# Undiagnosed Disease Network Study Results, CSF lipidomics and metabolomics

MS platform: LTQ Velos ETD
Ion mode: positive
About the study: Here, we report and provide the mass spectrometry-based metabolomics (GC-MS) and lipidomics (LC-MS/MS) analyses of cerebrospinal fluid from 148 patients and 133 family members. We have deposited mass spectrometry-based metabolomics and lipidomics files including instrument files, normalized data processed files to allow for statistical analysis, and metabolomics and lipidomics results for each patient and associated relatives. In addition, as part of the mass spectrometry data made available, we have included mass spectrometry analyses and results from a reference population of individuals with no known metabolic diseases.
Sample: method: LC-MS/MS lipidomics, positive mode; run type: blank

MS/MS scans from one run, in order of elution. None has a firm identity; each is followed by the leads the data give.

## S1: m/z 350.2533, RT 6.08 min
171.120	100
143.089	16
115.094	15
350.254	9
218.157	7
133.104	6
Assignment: Formula candidates: C21H36NOS+ 0.42. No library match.

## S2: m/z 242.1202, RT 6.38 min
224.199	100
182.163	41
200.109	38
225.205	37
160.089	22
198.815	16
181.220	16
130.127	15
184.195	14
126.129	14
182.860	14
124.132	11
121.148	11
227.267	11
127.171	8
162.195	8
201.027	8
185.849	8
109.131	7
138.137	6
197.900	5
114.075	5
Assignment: Mass differences fit C2H2O to 200.109. By mass alone: 126.129 C8H16N+. No formula scored well. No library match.

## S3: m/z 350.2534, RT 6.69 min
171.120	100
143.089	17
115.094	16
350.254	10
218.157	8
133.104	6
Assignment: Formula candidates: C21H36NOS+ 0.43. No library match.

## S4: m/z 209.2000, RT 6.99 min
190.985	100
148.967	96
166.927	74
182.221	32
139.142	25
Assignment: Likely siloxane background ion. A better scan would help confirm this. (p = 0.93)

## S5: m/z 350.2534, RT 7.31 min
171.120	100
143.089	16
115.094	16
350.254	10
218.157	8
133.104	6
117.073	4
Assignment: Formula candidates: C21H36NOS+ 0.43. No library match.

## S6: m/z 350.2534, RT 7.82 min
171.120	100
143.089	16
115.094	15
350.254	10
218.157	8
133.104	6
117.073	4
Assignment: Formula candidates: C21H36NOS+ 0.41. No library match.

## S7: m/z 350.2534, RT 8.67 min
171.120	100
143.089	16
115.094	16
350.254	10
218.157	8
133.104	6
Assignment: Formula candidates: C21H36NOS+ 0.41. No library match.

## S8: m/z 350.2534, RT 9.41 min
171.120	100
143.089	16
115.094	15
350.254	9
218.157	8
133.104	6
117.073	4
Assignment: Formula candidates: C21H36NOS+ 0.47. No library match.
